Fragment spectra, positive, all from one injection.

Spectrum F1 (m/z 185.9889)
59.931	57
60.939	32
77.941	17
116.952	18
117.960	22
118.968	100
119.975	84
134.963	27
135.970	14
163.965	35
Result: Likely inorganic or metal-containing ion. (p = 0.80) The spectrum may be mixed. Retention time: 0.9 min. Energy setting: 57.

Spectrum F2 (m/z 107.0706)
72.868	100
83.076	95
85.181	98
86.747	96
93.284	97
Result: Tentative composition C4H11O3+. Possibly formed in the source. Some main peaks are unassigned, so the spectrum may be mixed. Retention time: 1.2 min. Energy setting: 57.

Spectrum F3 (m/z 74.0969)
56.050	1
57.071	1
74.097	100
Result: Tentative composition C4H12N+. Retention time: 0.9 min. Energy setting: 57.

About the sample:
MS platform: Thermo Q Exactive HF hybrid Orbitrap
Sample metadata: run type: blank
Data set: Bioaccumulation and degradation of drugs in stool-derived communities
